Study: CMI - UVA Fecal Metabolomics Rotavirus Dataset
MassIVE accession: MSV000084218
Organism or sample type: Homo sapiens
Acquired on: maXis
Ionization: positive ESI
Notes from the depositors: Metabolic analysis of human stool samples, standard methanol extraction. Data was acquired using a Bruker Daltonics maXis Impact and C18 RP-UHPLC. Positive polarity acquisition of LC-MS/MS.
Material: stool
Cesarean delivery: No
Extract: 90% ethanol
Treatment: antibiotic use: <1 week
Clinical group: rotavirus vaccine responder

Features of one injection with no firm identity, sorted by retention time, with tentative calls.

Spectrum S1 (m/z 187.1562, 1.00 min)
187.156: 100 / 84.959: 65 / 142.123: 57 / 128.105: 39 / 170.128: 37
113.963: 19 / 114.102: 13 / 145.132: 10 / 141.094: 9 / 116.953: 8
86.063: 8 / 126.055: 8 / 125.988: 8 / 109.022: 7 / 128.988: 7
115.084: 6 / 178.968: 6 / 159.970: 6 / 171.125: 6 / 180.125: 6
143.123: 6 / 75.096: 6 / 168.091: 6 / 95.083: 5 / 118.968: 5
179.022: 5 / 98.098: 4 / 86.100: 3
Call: By mass alone: 142.123 C8H16NO+. Formula: undetermined. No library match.

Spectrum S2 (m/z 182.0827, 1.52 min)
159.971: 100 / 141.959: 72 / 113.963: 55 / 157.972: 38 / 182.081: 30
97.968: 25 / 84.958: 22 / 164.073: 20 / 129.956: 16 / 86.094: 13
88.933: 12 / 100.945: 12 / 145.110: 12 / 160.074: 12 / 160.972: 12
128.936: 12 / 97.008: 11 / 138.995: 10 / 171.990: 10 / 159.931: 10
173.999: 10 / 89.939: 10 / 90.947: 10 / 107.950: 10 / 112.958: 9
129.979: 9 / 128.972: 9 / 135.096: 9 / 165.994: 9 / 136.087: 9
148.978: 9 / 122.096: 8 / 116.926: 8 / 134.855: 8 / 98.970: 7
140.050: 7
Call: Mass differences fit H2O to 164.073. By mass alone: 140.050 C10H6N+. Formula: undetermined. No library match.

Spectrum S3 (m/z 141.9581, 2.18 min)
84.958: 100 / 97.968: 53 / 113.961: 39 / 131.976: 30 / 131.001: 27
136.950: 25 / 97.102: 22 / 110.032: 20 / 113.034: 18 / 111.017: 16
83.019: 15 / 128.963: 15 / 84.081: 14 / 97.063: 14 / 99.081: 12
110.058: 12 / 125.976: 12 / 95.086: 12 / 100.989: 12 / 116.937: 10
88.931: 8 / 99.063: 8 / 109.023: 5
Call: Mass differences fit CO2 to 97.968. Formula: undetermined. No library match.

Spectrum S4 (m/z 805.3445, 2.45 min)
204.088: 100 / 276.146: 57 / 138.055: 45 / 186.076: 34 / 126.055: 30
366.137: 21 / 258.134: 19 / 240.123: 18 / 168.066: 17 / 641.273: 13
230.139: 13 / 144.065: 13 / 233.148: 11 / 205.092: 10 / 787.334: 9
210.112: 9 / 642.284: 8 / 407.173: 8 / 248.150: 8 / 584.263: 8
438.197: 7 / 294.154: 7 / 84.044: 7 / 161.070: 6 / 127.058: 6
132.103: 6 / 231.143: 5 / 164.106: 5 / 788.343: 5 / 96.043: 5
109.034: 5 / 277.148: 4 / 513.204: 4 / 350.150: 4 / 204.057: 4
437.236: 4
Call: By mass alone: 168.066 C8H10NO3+, 126.055 C6H8NO2+. Formula: undetermined. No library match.

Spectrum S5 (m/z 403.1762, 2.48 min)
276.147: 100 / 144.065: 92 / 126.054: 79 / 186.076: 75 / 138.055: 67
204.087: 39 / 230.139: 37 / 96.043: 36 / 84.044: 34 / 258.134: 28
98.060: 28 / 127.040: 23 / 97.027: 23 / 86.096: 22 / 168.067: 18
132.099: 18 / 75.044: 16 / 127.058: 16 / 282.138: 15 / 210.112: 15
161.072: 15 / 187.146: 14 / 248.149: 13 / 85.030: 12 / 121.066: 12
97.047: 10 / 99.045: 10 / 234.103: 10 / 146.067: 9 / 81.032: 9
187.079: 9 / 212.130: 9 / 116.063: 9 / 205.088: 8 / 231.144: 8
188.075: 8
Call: By mass alone: 144.065 C6H10NO3+, 98.060 C5H8NO+, 75.044 C3H7O2+. Formula: undetermined. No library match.

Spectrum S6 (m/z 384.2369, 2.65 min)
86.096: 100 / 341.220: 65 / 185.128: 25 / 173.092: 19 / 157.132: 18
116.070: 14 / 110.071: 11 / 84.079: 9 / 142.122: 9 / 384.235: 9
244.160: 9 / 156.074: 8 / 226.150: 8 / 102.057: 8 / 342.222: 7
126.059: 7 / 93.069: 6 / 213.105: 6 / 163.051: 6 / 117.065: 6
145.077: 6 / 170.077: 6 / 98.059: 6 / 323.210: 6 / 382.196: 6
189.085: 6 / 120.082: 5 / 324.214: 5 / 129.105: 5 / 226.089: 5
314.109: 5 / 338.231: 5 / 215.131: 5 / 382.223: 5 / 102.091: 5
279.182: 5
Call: By mass alone: 173.092 C7H13N2O3+, 116.070 C5H10NO2+, 110.071 C5H8N3+, 86.096 C5H12N+. Formula: undetermined. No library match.

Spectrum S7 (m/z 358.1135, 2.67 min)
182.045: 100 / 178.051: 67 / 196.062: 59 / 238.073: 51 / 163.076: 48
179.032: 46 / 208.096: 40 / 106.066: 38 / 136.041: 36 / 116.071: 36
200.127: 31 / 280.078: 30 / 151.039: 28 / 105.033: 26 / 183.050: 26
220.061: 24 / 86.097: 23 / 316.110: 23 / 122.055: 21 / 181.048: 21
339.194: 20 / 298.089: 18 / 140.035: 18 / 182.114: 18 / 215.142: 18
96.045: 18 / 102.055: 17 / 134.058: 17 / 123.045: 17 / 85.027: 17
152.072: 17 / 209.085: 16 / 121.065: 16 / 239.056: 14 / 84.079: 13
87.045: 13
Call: Best ion formula, uncertain: C15H20NO9+. Another ion of the same compound would help confirm this.

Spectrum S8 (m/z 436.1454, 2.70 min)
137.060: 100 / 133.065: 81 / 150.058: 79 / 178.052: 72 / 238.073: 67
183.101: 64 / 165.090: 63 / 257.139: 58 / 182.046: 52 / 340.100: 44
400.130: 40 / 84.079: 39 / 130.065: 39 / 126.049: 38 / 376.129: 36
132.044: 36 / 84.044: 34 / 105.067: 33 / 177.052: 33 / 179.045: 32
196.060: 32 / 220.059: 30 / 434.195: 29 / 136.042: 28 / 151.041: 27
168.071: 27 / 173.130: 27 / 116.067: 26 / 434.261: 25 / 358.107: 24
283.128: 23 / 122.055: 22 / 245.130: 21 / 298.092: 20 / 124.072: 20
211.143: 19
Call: Best ion formula, uncertain: C17H26NO12+. Another ion of the same compound would help confirm this.

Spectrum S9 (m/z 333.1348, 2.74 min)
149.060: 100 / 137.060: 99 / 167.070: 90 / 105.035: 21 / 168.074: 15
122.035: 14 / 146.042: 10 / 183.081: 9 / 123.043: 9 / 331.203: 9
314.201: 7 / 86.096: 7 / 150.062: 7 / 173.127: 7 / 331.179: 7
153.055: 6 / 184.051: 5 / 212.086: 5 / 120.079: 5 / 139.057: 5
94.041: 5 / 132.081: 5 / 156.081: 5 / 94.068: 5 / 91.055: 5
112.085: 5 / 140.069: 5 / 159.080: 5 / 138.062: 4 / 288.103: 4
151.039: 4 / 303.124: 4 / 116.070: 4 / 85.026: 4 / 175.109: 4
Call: Best ion formula, uncertain: C18H21O6+. Another ion of the same compound would help confirm this.
Fragment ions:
91.055 = C7H7+
105.035 = C7H5O+
123.043 = C7H7O2+
137.060 = C8H9O2+
149.060 = C9H9O2+
151.039 = C8H7O3+
153.055 = C8H9O3+
159.080 = C11H11O+
167.070 = C9H11O3+
183.081 = C13H11O+
303.124 = C17H19O5+ (loss of CH2O)

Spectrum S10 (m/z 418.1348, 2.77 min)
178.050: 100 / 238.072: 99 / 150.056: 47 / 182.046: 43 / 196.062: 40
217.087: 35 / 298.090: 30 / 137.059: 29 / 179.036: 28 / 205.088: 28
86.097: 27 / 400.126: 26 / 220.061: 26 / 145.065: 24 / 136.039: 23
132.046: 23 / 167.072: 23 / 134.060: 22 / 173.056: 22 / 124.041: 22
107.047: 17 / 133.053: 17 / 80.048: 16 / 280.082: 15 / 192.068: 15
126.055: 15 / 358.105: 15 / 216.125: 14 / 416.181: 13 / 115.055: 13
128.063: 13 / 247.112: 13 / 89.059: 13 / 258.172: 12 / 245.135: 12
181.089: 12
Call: Best ion formula, uncertain: C17H24NO11+.
Fragment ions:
86.097 = C5H12N+
115.055 = C9H7+
126.055 = C6H8NO2+
133.053 = C8H7NO+•
134.060 = C8H8NO+
136.039 = C7H6NO2+
137.059 = C8H9O2+
145.065 = C10H9O+
150.056 = C8H8NO2+
178.050 = C9H8NO3+
181.089 = C13H11N+•
182.046 = C8H8NO4+
220.061 = C11H10NO4+
280.082 = C13H14NO6+
400.126 = C17H22NO10+ (loss of H2O)

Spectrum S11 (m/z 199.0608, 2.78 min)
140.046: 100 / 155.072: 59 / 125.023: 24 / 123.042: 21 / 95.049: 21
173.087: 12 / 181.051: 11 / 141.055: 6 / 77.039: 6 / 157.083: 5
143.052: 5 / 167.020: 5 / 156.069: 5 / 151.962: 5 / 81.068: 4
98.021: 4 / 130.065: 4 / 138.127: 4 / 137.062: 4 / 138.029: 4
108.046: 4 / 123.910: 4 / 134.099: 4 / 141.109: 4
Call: Best ion formula, uncertain: C9H11O5+. Another ion of the same compound would help confirm this.
Fragment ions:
77.039 = C6H5+
95.049 = C6H7O+
125.023 = C6H5O3+ (loss of C3H6O2)
140.046 = C7H8O3+•
141.055 = C7H9O3+ (loss of C2H2O2)

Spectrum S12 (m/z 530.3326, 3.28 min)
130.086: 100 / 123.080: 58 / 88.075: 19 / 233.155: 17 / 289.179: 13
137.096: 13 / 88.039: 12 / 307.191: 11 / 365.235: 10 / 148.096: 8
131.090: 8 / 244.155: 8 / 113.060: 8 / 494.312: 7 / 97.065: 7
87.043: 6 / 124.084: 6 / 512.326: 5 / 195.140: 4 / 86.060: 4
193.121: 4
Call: Ion C27H48NO9+, likely [M+H]+ of C27H47NO9; structure open.
Fragment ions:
86.060 = C4H8NO+
87.043 = C4H7O2+
88.039 = C3H6NO2+
88.075 = C4H10NO+
97.065 = C6H9O+
113.060 = C6H9O2+
123.080 = C8H11O+
130.086 = C6H12NO2+
137.096 = C9H13O+
244.155 = C12H22NO4+
307.191 = C18H27O4+
365.235 = C24H31NO2+•
494.312 = C27H44NO7+ (loss of 2 H2O)

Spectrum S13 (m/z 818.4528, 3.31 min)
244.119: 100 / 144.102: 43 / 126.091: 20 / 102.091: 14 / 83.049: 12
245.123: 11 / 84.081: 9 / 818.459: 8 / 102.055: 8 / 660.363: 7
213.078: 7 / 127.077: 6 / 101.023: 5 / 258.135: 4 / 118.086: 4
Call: By mass alone: 144.102 C7H14NO2+, 102.091 C5H12NO+, 102.055 C4H8NO2+, 84.081 C5H10N+. Formula: undetermined. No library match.

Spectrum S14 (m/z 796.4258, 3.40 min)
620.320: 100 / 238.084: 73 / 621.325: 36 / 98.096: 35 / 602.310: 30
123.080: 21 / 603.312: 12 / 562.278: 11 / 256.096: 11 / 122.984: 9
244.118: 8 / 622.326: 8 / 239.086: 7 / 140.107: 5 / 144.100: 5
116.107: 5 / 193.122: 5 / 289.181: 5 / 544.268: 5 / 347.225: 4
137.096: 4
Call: By mass alone: 140.107 C8H14NO+, 123.080 C8H11O+, 98.096 C6H12N+. Formula: undetermined. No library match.

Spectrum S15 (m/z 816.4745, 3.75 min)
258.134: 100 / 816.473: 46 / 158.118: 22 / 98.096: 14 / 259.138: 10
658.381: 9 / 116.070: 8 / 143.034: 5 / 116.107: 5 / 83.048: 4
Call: By mass alone: 158.118 C8H16NO2+, 98.096 C6H12N+. Formula: undetermined. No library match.

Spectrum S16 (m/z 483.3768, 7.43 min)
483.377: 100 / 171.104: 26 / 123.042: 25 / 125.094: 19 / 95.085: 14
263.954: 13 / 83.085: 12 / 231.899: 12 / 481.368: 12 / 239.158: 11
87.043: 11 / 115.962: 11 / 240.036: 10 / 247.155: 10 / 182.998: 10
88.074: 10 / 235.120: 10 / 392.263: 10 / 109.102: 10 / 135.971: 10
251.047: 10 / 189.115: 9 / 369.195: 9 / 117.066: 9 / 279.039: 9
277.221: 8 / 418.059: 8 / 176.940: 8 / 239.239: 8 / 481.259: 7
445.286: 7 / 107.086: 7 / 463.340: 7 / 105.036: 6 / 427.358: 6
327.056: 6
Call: By mass alone: 117.066 C4H9N2O2+, 107.086 C8H11+. Formula: undetermined. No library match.
